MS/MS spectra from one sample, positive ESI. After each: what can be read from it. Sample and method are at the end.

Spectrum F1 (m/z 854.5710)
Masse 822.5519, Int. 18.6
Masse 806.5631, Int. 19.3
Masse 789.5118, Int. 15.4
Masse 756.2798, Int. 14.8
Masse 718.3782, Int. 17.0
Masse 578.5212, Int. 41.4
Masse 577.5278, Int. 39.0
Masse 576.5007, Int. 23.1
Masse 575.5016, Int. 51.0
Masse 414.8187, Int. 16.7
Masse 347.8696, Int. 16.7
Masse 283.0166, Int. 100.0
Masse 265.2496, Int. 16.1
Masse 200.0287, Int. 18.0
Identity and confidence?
Best ion formula, uncertain: C43H85NO13P+. This scan alone may not settle the call. Retention time: 486 s.

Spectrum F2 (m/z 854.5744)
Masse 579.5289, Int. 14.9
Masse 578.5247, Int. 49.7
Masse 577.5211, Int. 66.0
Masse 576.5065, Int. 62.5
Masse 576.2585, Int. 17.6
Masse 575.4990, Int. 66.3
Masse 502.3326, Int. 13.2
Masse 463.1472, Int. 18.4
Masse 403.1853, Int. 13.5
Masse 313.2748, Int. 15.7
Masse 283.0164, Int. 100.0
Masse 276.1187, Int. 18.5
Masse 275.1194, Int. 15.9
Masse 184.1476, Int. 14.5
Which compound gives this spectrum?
Best ion formula, uncertain: C43H85NO13P+. Retention time: 492 s.

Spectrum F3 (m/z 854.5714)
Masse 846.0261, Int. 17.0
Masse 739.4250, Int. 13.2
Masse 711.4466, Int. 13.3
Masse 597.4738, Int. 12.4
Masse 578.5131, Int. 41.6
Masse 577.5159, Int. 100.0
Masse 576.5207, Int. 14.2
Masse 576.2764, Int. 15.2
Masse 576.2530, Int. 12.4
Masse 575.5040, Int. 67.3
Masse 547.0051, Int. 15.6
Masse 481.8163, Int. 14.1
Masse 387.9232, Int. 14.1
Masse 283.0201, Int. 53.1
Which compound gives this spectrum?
Best ion formula, uncertain: C43H85NO13P+. This scan alone may not settle the call. (p = 0.72). Retention time: 493 s.
Annotated peaks: 283.0201 C8H12O9P+; 575.5040 C37H67O4+; 576.2764 C23H47NO13P+; 576.5207 C33H70NO6+; 577.5159 C37H69O4+; 578.5131 C36H68NO4+; 597.4738 C35H65O7+; 711.4466 C35H68O12P+ (C8H17NO lost)

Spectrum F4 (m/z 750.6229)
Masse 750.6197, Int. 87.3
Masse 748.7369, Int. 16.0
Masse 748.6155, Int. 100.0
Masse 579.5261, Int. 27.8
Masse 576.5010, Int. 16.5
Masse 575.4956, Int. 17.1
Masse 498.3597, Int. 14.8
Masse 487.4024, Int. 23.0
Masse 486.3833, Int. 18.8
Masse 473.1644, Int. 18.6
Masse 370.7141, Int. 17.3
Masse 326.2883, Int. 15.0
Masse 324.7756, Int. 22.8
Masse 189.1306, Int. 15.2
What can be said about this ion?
Best ion formula, uncertain: C45H84NO7+. Retention time: 501 s.

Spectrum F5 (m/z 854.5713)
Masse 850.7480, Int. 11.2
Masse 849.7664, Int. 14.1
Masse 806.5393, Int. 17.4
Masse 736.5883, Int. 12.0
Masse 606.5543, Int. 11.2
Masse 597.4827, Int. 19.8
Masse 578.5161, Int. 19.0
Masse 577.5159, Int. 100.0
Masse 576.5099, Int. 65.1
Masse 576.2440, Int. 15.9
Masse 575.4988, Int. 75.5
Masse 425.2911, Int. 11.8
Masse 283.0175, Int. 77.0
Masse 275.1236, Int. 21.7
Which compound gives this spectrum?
Best ion formula, uncertain: C43H85NO13P+. Another ion of the same compound would help confirm this. Retention time: 508 s.

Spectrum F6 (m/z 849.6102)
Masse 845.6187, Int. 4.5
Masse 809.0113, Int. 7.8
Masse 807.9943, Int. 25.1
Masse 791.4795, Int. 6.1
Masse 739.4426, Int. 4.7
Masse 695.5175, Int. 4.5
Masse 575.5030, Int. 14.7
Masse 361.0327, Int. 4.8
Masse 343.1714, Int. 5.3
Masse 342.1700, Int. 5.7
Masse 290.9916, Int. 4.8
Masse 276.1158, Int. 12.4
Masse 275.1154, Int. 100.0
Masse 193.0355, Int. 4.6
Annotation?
Tentatively the lipid PC 40:7 (C48H82NO8P, [M+NH4]+). (p = 0.57). Retention time: 514 s.
Annotated peaks: 275.1154 C11H20N2O4P+; 342.1700 C20H24NO4+; 575.5030 C37H67O4+

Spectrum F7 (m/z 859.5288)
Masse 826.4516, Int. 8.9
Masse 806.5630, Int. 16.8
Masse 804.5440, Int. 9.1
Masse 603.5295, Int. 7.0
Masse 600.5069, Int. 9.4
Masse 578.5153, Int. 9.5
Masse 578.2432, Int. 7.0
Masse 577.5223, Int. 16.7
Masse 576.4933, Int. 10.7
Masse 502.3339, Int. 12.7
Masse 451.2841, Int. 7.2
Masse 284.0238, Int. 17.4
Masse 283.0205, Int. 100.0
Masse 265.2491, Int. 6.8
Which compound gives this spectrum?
Probably PI 34:1, C43H81O13P, as [M+Na]+. (p = 0.80). Retention time: 514 s.
Annotated peaks: 265.2491 C16H34NaO+; 451.2841 C29H39O4+; 603.5295 C37H72NaO4+

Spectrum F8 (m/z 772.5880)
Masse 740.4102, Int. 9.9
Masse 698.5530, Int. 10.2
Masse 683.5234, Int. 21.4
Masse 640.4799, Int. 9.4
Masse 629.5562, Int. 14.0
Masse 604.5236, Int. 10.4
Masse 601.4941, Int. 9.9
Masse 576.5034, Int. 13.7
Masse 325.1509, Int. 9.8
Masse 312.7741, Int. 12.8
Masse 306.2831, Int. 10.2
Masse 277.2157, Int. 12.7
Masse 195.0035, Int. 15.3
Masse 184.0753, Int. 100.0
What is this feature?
Best ion formula, uncertain: C43H83NO8P+. Retention time: 515 s.
Annotated peaks: 184.0753 C12H10NO+; 277.2157 C18H29O2+; 601.4941 C35H70O5P+ (C8H13NO3 lost); 683.5234 C39H74NO6P+•

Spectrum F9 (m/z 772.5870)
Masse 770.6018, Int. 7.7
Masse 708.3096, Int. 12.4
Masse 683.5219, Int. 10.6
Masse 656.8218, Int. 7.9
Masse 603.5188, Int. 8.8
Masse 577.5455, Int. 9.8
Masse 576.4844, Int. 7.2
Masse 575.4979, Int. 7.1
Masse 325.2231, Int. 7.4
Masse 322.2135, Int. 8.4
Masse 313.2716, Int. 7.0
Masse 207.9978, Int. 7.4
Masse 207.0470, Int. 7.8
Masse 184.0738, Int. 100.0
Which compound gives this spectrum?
Best ion formula, uncertain: C43H83NO8P+. This scan alone may not settle the call. (p = 0.77). Retention time: 518 s.
Annotated peaks: 184.0738 C5H15NO4P+; 322.2135 C15H33NO4P+; 683.5219 C39H74NO6P+•

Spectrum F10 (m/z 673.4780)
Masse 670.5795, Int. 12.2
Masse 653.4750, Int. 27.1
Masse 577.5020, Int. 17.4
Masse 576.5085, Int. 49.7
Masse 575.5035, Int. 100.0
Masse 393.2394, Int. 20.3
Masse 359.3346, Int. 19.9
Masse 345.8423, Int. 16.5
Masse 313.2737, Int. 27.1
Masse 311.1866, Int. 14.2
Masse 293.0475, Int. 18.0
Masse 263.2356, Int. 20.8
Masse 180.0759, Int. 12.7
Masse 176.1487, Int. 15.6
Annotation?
Likely formula C37H69O8P ([M+H]+, ion C37H70O8P+). Likely class: Glycerophospholipids. (p = 0.98). Retention time: 521 s.
Annotated peaks: 263.2356 C18H31O+; 313.2737 C19H37O3+; 393.2394 C19H38O6P+; 575.5035 C37H67O4+ (H3PO4 lost)

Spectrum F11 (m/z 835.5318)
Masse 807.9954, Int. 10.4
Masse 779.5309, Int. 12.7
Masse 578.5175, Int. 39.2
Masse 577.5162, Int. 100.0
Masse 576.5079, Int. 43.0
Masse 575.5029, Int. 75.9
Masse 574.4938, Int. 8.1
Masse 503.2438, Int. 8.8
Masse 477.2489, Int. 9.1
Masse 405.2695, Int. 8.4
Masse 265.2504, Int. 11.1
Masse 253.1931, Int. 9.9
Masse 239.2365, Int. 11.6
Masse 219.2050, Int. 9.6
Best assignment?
Likely formula C43H79O13P ([M+H]+, ion C43H80O13P+). Likely class: Glycerophospholipids. (p = 0.81). Retention time: 524 s.
Annotated peaks: 239.2365 C16H31O+; 253.1931 C12H30O3P+; 575.5029 C37H67O4+; 576.5079 C37H68O4+•; 577.5162 C37H69O4+

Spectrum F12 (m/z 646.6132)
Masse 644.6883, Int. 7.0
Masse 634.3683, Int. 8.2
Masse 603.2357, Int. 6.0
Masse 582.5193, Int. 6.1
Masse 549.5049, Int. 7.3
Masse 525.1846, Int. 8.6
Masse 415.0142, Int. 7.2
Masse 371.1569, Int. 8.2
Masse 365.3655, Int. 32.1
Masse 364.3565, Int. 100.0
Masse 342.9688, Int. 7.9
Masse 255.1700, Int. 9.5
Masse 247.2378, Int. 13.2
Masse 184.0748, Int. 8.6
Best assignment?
Best ion formula, uncertain: C42H80NO3+. (p = 0.60). Retention time: 529 s.
Annotated peaks: 364.3565 C24H46NO+

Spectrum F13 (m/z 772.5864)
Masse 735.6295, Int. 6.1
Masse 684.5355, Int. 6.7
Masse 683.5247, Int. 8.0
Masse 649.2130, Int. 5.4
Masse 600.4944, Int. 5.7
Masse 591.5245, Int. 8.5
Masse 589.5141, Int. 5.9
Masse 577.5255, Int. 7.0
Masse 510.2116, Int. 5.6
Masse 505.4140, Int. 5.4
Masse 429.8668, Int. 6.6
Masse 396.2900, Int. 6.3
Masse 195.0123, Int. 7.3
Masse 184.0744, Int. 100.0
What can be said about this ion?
Composition C43H83NO8P+; not identified further. This scan alone may not settle the call. Retention time: 537 s.

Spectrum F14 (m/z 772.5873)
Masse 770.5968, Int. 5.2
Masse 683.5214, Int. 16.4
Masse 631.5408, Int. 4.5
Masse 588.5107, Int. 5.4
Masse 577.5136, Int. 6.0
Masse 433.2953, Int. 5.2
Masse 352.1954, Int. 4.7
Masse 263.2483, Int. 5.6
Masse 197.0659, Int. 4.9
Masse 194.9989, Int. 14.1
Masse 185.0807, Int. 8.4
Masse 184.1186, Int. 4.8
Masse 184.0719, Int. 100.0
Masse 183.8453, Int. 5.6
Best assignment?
Best ion formula, uncertain: C43H83NO8P+. This scan alone may not settle the call. (p = 0.83). Retention time: 538 s.
Annotated peaks: 184.0719 C9H12O4+•; 185.0807 C9H13O4+; 631.5408 C37H76O5P+ (C6H7NO3 lost); 683.5214 C39H74NO6P+•

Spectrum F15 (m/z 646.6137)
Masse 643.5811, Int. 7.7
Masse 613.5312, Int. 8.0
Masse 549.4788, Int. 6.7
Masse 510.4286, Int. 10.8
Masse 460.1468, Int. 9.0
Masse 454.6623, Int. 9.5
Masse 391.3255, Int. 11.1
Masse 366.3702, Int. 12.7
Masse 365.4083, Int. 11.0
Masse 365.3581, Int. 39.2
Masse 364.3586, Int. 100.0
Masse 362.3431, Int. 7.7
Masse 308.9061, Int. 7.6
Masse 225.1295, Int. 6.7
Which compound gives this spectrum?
Probably Cer 42:3;O2, C42H79NO3, as [M+H]+. (p = 0.74). Retention time: 539 s.
Annotated peaks: 362.3431 C24H44NO+; 364.3586 C24H46NO+

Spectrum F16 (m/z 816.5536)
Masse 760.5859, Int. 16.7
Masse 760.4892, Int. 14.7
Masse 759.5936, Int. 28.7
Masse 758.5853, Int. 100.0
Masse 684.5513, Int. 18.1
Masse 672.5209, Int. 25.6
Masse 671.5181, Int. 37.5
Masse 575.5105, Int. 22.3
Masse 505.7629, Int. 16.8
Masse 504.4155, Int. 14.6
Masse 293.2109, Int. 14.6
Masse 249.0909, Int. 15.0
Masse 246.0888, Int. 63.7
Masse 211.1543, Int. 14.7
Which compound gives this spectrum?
Best ion formula, uncertain: C47H79NO8P+. Retention time: 541 s.

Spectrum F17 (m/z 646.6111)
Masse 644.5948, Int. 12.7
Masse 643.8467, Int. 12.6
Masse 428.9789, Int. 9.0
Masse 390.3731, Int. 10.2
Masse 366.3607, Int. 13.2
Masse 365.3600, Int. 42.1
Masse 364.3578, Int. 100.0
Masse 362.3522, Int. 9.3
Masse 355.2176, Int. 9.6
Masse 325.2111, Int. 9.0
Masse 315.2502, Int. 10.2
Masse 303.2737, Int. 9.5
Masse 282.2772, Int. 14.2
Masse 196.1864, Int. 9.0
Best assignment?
Best ion formula, uncertain: C42H80NO3+. (p = 0.57). Retention time: 542 s.
Annotated peaks: 364.3578 C24H46NO+; 390.3731 C26H48NO+

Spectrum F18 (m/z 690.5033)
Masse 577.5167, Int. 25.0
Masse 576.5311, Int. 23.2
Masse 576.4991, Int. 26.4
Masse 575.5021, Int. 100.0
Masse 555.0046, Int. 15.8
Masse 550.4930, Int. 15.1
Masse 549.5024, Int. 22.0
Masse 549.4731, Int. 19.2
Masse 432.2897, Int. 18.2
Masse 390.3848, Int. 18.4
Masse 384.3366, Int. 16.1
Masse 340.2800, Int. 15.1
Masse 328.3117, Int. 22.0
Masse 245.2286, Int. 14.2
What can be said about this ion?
Best ion formula, uncertain: C37H73NO8P+. This scan alone may not settle the call. Retention time: 542 s.

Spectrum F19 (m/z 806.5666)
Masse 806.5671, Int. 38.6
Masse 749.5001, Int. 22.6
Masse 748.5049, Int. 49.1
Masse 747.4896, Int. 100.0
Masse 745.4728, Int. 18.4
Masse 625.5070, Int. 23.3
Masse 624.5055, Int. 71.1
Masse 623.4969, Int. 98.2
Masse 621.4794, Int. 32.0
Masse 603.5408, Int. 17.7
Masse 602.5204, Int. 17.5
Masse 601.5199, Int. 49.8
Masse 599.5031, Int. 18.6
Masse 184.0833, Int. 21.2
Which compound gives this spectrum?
Best ion formula, uncertain: C46H81NO8P+. Likely class: Glycerophospholipids. (p = 0.57). Retention time: 544 s.
Annotated peaks: 599.5031 C39H67O4+; 601.5199 C39H69O4+; 748.5049 C43H73O8P+•; 749.5001 C42H72NO8P+•; 806.5671 precursor

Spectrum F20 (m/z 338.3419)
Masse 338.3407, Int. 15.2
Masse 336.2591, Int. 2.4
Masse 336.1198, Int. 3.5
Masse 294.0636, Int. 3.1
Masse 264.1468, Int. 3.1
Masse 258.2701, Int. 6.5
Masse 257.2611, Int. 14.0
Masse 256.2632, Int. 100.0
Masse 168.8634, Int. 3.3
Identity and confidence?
Composition C22H44NO+; not identified further. This scan alone may not settle the call. (p = 0.97). Retention time: 547 s.
Annotated peaks: 256.2632 C16H34NO+ (C6H10 lost); 338.3407 precursor
Chance of each structure for C22H43NO [M+H]+: N-cyclohexylhexadecanamide, CCCCCCCCCCCCCCCC(=O)NC1CCCCC1: 0.34; something else: 0.66

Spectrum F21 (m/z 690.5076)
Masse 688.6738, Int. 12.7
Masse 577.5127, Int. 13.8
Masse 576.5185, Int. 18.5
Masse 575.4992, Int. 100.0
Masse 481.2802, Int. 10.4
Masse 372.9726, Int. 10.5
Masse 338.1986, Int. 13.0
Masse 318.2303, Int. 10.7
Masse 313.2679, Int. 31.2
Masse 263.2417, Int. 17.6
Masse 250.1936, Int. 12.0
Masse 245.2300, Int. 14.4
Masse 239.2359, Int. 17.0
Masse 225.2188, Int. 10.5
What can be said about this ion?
Best ion formula, uncertain: C37H73NO8P+. Retention time: 549 s.

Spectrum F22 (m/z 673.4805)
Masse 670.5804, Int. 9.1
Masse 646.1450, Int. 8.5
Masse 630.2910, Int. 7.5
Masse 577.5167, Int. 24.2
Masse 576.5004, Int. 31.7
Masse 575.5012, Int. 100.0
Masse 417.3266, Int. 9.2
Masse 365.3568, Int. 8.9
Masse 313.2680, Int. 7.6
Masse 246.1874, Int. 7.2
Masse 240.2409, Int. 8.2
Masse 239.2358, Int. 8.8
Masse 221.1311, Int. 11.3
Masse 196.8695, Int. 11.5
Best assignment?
Likely formula C37H69O8P ([M+H]+, ion C37H70O8P+). Likely class: Glycerophospholipids. (p = 0.97). Retention time: 550 s.
Annotated peaks: 239.2358 C16H31O+; 575.5012 C37H67O4+ (H3PO4 lost); 577.5167 C37H69O4+ (HO4P lost)

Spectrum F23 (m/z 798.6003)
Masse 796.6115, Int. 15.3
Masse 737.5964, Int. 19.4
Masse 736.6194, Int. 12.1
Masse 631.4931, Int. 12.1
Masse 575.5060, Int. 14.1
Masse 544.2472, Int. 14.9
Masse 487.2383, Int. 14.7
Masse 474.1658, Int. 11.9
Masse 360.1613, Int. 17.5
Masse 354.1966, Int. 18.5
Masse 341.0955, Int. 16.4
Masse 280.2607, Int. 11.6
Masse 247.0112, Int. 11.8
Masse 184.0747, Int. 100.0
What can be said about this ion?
Best ion formula, uncertain: C45H85NO8P+. Retention time: 559 s.

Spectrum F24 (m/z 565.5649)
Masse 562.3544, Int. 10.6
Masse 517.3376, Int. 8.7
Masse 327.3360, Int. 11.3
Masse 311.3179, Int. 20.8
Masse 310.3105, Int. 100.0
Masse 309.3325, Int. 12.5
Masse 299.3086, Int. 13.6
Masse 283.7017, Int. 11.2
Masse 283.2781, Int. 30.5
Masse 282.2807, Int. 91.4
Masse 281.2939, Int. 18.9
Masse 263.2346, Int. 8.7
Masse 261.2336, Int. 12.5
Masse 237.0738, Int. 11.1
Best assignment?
Best ion formula, uncertain: C36H73N2O2+. Retention time: 564 s.

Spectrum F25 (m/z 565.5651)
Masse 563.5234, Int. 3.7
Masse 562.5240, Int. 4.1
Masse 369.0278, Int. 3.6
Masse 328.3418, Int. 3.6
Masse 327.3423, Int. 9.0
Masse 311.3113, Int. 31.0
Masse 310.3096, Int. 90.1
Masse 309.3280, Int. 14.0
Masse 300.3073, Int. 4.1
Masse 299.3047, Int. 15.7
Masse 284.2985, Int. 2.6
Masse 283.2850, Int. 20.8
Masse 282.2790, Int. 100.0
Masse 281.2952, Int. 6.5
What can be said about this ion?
[M+H]+ of C36H72N2O2; probably N-[2-(hexadecanoylamino)ethyl]octadecanamide, CCCCCCCCCCCCCCCCCC(=O)NCCNC(=O)CCCCCCCCCCCCCCC or a near isomer. Likely class: Fatty Acyls. This scan alone may not settle the call. (p = 0.74). Retention time: 569 s.
Annotated peaks: 281.2952 C18H37N2+; 282.2790 C18H36NO+; 299.3047 C18H39N2O+; 310.3096 C20H40NO+
Chance of each structure for C36H72N2O2 [M+H]+: N-[2-(hexadecanoylamino)ethyl]octadecanamide, CCCCCCCCCCCCCCCCCC(=O)NCCNC(=O)CCCCCCCCCCCCCCC: 0.74; something else: 0.26

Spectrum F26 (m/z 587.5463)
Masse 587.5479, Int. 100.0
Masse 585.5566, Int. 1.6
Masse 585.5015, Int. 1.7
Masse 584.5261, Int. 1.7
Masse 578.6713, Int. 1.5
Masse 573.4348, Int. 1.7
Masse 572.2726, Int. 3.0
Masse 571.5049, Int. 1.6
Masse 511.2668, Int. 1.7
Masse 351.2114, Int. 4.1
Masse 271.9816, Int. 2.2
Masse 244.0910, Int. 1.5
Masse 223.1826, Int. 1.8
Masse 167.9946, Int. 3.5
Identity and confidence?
Best ion formula, uncertain: C36H72N2NaO2+. Another ion of the same compound would help confirm this. Retention time: 573 s.

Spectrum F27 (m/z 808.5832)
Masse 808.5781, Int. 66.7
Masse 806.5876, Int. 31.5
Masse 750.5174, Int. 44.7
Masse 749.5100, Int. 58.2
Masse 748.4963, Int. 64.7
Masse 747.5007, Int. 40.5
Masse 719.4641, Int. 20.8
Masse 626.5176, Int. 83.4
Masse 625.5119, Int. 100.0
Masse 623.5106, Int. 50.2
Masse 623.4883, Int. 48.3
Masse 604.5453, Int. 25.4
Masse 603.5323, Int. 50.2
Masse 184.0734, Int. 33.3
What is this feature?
Probably PC 36:2, C44H84NO8P, as [M+Na]+. (p = 0.74). Retention time: 578 s.
Annotated peaks: 604.5453 C42H70NO+; 749.5100 C41H75NaO8P+ (C3H9N lost); 750.5174 C41H76NaO8P+•; 808.5781 precursor

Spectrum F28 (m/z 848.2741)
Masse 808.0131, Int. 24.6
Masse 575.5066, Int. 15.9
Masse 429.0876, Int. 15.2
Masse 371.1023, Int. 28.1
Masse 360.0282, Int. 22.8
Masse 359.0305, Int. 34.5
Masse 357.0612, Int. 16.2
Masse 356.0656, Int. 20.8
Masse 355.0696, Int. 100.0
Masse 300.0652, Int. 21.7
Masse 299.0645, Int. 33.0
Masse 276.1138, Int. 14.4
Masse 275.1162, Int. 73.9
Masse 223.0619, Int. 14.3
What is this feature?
Likely siloxane background ion. This scan alone may not settle the call. (p = 0.92). Retention time: 578 s.

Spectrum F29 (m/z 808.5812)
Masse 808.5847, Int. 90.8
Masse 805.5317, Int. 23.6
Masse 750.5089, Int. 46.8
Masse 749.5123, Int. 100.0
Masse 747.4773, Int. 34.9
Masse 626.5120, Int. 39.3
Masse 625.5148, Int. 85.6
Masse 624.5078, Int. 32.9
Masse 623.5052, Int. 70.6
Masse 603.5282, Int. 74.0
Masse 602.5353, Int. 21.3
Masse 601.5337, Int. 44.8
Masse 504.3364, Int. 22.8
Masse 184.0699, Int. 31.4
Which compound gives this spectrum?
Best ion formula, uncertain: C44H84NNaO8P+. Likely class: Glycerophospholipids. (p = 0.83). Retention time: 578 s.
Annotated peaks: 623.5052 C41H67O4+ (C3H17NNaO4P lost); 808.5847 precursor

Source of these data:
Instrument: maXis
Method: C18 reversed phase, ESI, maXis Q-TOF
Run type: standard
Data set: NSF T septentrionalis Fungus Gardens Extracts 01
